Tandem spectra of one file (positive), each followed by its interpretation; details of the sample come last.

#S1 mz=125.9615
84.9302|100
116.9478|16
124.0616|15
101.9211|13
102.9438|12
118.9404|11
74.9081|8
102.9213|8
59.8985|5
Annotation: Likely inorganic or metal-containing ion. (p = 0.80). Retention 12.3 min.

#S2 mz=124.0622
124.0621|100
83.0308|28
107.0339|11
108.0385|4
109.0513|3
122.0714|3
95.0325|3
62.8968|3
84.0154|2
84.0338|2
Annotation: Tentative composition C4H6N5+. Possibly formed in the source. Retention 12.2 min.

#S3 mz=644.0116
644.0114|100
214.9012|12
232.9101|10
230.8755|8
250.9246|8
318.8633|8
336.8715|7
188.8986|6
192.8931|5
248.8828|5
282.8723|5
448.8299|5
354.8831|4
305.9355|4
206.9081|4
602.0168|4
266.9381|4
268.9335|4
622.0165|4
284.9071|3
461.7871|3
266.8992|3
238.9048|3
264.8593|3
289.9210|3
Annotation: Likely inorganic or metal-containing ion. This scan alone may not settle the call. (p = 0.78). Retention 12.4 min.

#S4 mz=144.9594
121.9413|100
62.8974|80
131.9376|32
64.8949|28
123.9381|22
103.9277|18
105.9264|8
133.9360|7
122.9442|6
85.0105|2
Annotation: Likely inorganic or metal-containing ion. (p = 0.80). Retention 12.2 min.

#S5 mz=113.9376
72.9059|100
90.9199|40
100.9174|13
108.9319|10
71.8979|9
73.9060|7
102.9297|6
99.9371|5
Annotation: Likely inorganic or metal-containing ion. (p = 0.80). Retention 12.5 min.

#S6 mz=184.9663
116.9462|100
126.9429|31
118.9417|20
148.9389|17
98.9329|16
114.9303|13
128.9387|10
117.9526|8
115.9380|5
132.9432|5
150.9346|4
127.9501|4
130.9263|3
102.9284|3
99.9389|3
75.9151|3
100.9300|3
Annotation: Likely inorganic or metal-containing ion. (p = 0.80). Retention 12.3 min.

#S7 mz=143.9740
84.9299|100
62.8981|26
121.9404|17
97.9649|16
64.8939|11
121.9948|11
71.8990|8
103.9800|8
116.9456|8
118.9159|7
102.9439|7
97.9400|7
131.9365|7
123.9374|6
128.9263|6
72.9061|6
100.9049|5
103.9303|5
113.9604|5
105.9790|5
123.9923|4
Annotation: Likely inorganic or metal-containing ion. (p = 0.80). Retention 12.4 min.

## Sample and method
Organism or sample type: Cyanobacteria
Mass spectrometer: maXis
Method: C18 reversed phase, ESI, maXis Q-TOF
Study: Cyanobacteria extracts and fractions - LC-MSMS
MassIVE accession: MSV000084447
